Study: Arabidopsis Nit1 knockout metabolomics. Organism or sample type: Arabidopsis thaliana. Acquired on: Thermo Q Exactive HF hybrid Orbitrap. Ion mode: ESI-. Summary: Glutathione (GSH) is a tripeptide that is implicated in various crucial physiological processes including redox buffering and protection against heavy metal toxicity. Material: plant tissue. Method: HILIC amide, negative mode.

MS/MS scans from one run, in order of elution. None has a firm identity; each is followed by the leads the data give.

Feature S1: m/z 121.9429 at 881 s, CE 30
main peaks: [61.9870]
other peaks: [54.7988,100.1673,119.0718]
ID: Reads as inorganic or metal-containing ion. This scan alone may not settle the call. Confidence 0.66.

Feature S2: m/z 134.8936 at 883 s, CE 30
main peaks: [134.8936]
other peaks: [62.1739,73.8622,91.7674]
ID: Reads as inorganic or metal-containing ion. This scan alone may not settle the call. Confidence 0.56.

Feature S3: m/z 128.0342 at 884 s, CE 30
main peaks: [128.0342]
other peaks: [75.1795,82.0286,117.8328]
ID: Composition C5H6NO3-; not identified further. This scan alone may not settle the call.

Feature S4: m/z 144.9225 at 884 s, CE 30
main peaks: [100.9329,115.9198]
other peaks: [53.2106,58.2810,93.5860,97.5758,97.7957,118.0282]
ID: Reads as inorganic or metal-containing ion. This scan alone may not settle the call. Confidence 0.72.

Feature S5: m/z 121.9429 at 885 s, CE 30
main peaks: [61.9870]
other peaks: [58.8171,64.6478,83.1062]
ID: Reads as inorganic or metal-containing ion. This scan alone may not settle the call. Confidence 0.76.

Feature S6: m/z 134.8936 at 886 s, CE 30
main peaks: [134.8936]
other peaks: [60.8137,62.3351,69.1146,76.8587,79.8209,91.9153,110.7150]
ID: Reads as inorganic or metal-containing ion. This scan alone may not settle the call. Confidence 0.64.

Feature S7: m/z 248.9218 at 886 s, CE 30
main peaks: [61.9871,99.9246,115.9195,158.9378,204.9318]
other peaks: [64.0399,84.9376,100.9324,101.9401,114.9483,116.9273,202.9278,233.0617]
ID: Reads as inorganic or metal-containing ion. Confidence 0.80.

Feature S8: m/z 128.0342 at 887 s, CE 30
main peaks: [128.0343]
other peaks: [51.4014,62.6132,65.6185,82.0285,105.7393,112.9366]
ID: Composition C5H6NO3-; not identified further. This scan alone may not settle the call.

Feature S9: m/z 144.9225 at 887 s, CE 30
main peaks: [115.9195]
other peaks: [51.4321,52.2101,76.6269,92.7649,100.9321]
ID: Reads as inorganic or metal-containing ion. Confidence 0.80.

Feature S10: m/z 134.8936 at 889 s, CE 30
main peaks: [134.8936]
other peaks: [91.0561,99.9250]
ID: Reads as inorganic or metal-containing ion. This scan alone may not settle the call. Confidence 0.71.

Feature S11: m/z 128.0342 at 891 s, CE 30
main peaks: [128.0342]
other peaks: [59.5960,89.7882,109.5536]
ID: Composition C5H6NO3-; not identified further. This scan alone may not settle the call.

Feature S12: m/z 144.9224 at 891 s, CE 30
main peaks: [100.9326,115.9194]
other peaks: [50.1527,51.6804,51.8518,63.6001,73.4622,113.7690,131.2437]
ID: Reads as inorganic or metal-containing ion. Confidence 0.80.

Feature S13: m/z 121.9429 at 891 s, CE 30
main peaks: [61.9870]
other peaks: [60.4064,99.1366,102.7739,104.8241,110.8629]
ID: Reads as inorganic or metal-containing ion. This scan alone may not settle the call. Confidence 0.73.

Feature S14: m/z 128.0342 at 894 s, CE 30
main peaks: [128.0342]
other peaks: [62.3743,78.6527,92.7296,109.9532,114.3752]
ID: Tentative composition C5H6NO3-. This scan alone may not settle the call.

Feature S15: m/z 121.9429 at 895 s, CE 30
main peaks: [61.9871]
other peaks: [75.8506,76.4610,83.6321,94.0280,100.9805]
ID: Reads as inorganic or metal-containing ion. This scan alone may not settle the call. Confidence 0.70.
